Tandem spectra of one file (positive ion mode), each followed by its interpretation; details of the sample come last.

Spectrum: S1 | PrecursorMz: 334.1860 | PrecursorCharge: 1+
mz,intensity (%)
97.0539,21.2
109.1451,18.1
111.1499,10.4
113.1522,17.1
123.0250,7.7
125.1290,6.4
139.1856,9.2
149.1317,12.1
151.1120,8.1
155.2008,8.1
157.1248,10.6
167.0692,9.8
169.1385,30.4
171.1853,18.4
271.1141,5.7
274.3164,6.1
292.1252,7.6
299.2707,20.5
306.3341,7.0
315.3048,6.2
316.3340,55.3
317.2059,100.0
Low-mass fragments fit 171.1853 C10H23N2+, 151.1120 C10H15O+. RT 8.5 min.

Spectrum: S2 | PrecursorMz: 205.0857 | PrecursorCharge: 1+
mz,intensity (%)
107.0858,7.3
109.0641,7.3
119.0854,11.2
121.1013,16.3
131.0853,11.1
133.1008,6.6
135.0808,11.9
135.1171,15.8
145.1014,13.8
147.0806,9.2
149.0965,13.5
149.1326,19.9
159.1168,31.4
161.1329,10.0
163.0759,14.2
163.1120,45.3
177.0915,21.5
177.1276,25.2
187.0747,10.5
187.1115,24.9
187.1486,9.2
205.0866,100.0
Tentative composition C12H13O3+. This scan alone may not settle the call. RT 8.5 min.

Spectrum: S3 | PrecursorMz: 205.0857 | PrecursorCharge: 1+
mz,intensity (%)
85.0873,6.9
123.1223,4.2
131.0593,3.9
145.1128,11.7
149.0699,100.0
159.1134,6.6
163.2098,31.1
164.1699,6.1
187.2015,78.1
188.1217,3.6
Tentative composition C12H13O3+. This scan alone may not settle the call. Some main peaks are unassigned, so the spectrum may be mixed. RT 8.5 min.

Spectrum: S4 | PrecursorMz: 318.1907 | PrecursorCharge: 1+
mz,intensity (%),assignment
95.0851,6.1,C7H11+
97.0647,37.2,C6H9O+
99.0439,100.0,C5H7O2+
101.0597,13.9,C5H9O2+
109.0649,5.0,C7H9O+
109.1013,3.3,
111.0441,6.1,C6H7O2+
111.0803,3.7,
113.0598,9.1,C6H9O2+
115.0754,29.4,C6H11O2+
121.1015,4.3,C9H13+ (loss of C6H15NO6)
123.0806,7.3,C8H11O+ (loss of C7H17NO5)
125.0601,3.9,
137.0964,4.2,C9H13O+ (loss of C6H15NO5)
141.0911,6.6,C8H13O2+ (loss of C7H15NO4)
145.0497,5.6,C6H9O4+ (loss of C9H19NO2)
157.0861,38.5,C8H13O3+ (loss of C7H15NO3)
169.0860,3.8,
179.1067,3.1,
189.1285,3.5,
257.9953,3.1,
300.1953,3.5,
Ion C15H28NO6+, likely [M+NH4]+ of C15H24O6; structure open. RT 8.5 min.
Possible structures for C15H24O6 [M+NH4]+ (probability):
- CC=COC1C(C2COC(C)(C)O2)OC2OC(C)(C)OC21, p=0.11
- none of these, p=0.89

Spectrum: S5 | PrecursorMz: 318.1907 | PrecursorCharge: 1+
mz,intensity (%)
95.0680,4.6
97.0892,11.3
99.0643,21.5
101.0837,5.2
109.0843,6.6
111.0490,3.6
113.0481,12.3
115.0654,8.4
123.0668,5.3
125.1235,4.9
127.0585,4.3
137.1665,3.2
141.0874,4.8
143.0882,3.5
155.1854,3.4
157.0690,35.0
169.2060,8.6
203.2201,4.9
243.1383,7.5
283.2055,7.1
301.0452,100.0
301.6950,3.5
Ion formula C15H28NO6+; adduct and structure open. This scan alone may not settle the call. Some main peaks are unassigned, so the spectrum may be mixed. RT 8.5 min.

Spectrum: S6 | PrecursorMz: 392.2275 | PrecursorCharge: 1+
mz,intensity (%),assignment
90.0948,15.6,
97.0647,44.2,C6H9O+
99.0440,100.0,C5H7O2+
101.0596,20.7,C5H9O2+
102.9648,15.0,
109.0652,20.8,C7H9O+
109.1012,25.4,C8H13+
113.0599,77.5,C6H9O2+
115.0756,33.7,C6H11O2+
121.1011,17.9,C9H13+
123.0805,46.7,C8H11O+
123.1170,22.4,C9H15+
131.0704,20.7,C6H11O3+
149.0230,35.5,C8H5O3+
164.1066,23.7,C10H14NO+
169.9917,16.0,
307.2635,15.0,
332.1938,15.9,
343.3299,13.7,
346.3094,18.6,
374.1966,12.9,
374.2704,30.6,
Tentative composition C18H34NO8+. RT 8.5 min.

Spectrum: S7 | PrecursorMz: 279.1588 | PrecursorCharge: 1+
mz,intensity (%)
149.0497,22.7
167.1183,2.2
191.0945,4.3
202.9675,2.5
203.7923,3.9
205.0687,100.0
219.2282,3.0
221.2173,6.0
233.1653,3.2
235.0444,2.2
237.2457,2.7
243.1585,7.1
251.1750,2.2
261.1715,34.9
Ion formula C16H23O4+; adduct and structure open. This scan alone may not settle the call. Some main peaks are unassigned, so the spectrum may be mixed. RT 8.6 min.

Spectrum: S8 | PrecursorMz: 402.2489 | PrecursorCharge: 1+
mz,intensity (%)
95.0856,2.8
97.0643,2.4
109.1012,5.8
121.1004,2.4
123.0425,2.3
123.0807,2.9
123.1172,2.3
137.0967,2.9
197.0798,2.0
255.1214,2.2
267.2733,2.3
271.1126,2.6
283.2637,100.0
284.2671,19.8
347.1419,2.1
Candidate ion formulas, none certain: C20H36NO7+ (score 0.31, explains 55%). Low-mass fragments fit 109.1012 C8H13+. RT 8.6 min.

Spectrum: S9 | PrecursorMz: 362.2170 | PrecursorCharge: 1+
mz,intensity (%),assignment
91.0539,27.2,C7H7+
92.0576,12.5,
97.0648,17.6,C6H9O+
99.0440,17.4,C5H7O2+
101.0597,10.1,C5H9O2+
111.0804,6.4,C7H11O+
113.0597,9.7,C6H9O2+
115.0755,12.1,C6H11O2+
119.0856,68.0,C9H11+
120.0887,36.7,
123.0810,8.5,C8H11O+
136.1124,100.0,C9H14N+
137.1156,56.3,
141.0916,6.3,C8H13O2+
240.2680,15.0,
241.2726,22.3,
268.3002,9.9,
269.3030,29.7,
270.3035,4.8,
322.2370,5.1,
344.1985,4.5,
Tentative composition C17H32NO7+. The call may need more than this one scan. RT 8.6 min.

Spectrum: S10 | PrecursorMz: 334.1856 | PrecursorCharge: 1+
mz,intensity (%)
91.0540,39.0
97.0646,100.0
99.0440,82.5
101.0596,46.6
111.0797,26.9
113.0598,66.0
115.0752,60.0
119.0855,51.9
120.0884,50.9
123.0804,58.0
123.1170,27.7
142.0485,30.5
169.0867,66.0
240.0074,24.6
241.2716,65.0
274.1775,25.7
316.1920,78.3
Low-mass fragments fit 169.0867 C9H13O3+, 123.1170 C9H15+, 123.0804 C8H11O+, 119.0855 C9H11+, 115.0752 C6H11O2+, 113.0598 C6H9O2+, 101.0596 C5H9O2+, 99.0440 C5H7O2+, 91.0540 C7H7+. RT 8.6 min.

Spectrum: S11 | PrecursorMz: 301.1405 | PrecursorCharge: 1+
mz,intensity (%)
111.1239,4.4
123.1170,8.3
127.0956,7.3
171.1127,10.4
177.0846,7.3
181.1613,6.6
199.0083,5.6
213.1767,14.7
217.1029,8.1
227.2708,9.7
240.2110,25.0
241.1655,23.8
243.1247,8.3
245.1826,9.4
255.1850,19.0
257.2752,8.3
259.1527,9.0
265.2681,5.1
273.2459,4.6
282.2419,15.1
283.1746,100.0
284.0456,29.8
Ion formula C16H22NaO4+; adduct and structure open. This ion alone may not settle the call. Some main peaks are unassigned, so the spectrum may be mixed. RT 8.7 min.

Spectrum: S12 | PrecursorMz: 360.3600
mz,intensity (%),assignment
119.0857,26.3,C9H11+
136.1125,0.6,
240.2692,10.1,C16H34N+ (loss of C9H12)
242.2847,1.6,C16H36N+ (loss of C9H10)
360.3629,100.0,C25H46N+ precursor
Tentatively (4-ethylphenyl)methyl-dimethyl-tetradecylazanium, CCCCCCCCCCCCCC[N+](C)(C)Cc1ccc(CC)cc1 or a related isomer (C25H46N, [M]+). RT 8.7 min.
Possible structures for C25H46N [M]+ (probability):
- (4-ethylphenyl)methyl-dimethyl-tetradecylazanium, CCCCCCCCCCCCCC[N+](C)(C)Cc1ccc(CC)cc1, p=0.62
- none of these, p=0.38

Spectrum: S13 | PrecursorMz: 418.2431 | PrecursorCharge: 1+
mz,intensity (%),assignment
94.8793,24.3,
95.0857,33.1,C7H11+
109.0645,31.8,C7H9O+
109.1011,80.1,C8H13+
113.0598,29.8,C6H9O2+
123.0803,100.0,C8H11O+
123.1171,32.1,C9H15+
149.1321,38.3,C11H17+
160.9557,22.7,
163.1099,26.5,
359.1864,35.7,
361.2179,30.2,
366.9407,26.4,
401.3109,69.9,
Tentative composition C20H36NO8+. This scan alone may not settle the call. RT 8.7 min.

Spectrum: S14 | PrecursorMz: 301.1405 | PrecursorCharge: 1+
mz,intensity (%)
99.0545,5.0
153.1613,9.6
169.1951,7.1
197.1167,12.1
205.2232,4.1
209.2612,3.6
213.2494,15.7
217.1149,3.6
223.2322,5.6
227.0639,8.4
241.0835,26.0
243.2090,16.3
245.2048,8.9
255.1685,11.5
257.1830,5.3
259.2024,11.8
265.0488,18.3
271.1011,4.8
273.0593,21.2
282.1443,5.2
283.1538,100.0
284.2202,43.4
Tentative composition C16H22NaO4+. Some main peaks are unassigned, so the spectrum may be mixed. RT 8.8 min.

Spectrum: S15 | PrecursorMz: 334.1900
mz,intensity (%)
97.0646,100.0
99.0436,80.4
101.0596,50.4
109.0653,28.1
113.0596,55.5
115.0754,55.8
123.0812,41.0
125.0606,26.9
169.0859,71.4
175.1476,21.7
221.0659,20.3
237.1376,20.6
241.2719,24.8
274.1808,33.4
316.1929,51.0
Low-mass fragments fit 123.0812 C8H11O+, 115.0754 C6H11O2+, 113.0596 C6H9O2+, 109.0653 C7H9O+. RT 8.8 min.

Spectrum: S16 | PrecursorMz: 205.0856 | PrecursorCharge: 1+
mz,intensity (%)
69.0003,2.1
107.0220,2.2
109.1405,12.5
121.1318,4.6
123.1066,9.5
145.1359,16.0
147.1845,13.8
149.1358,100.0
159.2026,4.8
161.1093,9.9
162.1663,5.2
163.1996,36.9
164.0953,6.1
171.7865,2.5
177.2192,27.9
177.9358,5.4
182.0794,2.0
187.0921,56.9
Tentative composition C12H13O3+. This scan alone may not settle the call. Some main peaks are unassigned, so the spectrum may be mixed. RT 8.9 min.

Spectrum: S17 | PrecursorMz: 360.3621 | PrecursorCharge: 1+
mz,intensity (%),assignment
119.0856,75.4,C9H11+
240.2689,21.9,C16H34N+ (loss of C9H12)
242.2845,3.7,C16H36N+ (loss of C9H10)
360.3627,100.0,C25H46N+ precursor
Tentatively (4-ethylphenyl)methyl-dimethyl-tetradecylazanium, CCCCCCCCCCCCCC[N+](C)(C)Cc1ccc(CC)cc1 or a related isomer (C25H46N, [M]+). Likely class: Benzene and substituted derivatives. RT 8.9 min.
Possible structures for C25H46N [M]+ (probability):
- (4-ethylphenyl)methyl-dimethyl-tetradecylazanium, CCCCCCCCCCCCCC[N+](C)(C)Cc1ccc(CC)cc1, p=0.62
- none of these, p=0.38

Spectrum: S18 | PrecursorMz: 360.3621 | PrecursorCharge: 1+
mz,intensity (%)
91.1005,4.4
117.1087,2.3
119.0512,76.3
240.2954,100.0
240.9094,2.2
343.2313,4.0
Ion formula C25H46N+; adduct and structure open. This scan alone may not settle the call. Some main peaks are unassigned, so the spectrum may be mixed. RT 8.9 min.

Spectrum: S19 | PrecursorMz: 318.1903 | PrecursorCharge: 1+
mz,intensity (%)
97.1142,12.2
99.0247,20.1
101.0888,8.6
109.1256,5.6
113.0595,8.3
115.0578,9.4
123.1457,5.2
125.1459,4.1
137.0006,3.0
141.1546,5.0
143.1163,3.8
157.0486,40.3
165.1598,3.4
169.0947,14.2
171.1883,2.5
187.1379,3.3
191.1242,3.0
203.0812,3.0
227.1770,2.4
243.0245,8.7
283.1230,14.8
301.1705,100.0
Ion formula C15H28NO6+; adduct and structure open. This scan alone may not settle the call. Some main peaks are unassigned, so the spectrum may be mixed. RT 8.9 min.

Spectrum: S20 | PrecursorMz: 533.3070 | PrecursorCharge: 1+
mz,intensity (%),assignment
95.0858,24.0,C7H11+
97.0650,41.8,C6H9O+
99.0439,43.1,C5H7O2+
109.1012,51.8,C8H13+
111.0803,32.5,C7H11O+
113.0599,41.9,C6H9O2+
121.1014,32.5,C9H13+
123.0416,69.4,C5H8NaO2+
123.0805,42.8,C8H11O+
123.1167,26.7,C9H15+
133.0861,41.6,
135.1166,23.5,C10H15+
137.0963,24.6,C9H13O+
149.1333,24.2,C11H17+
181.0841,33.8,C8H14NaO3+
197.0788,39.9,C8H14NaO4+
211.0943,24.7,C9H16NaO4+
255.1214,57.5,C11H20NaO5+
445.4053,48.1,
471.3782,25.0,
471.4196,26.6,
515.4080,100.0,
Tentative composition C28H46NaO8+. RT 9.0 min.

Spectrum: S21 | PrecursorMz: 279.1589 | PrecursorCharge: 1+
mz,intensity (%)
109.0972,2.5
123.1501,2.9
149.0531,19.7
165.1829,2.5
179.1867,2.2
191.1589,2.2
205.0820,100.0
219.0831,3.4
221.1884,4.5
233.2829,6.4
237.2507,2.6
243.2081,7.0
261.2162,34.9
Ion formula C16H23O4+; adduct and structure open. This scan alone may not settle the call. Some main peaks are unassigned, so the spectrum may be mixed. RT 9.0 min.

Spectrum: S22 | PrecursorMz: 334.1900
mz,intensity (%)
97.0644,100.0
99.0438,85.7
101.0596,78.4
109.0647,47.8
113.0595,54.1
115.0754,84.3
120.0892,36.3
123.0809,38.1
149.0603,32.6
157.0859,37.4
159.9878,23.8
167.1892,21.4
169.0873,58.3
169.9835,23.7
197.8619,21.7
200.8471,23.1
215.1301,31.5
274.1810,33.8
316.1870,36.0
Low-mass fragments fit 157.0859 C8H13O3+, 123.0809 C8H11O+, 115.0754 C6H11O2+, 109.0647 C7H9O+, 101.0596 C5H9O2+. RT 9.0 min.

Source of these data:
Organism or sample type: Homo sapiens
Acquired on: LTQ Orbitrap Velos
Preparation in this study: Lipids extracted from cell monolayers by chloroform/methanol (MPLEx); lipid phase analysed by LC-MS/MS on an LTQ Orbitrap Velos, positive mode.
Treatment: mock infection (no virus)
Method: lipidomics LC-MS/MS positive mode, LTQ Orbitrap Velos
Extract: chloroform/methanol lipid phase (MPLEx)
Material: hepatocarcinoma cell line cells
Time: 48 h
Study: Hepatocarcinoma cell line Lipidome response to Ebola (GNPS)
Keywords: omics, lipidomics, Ebola
Accession: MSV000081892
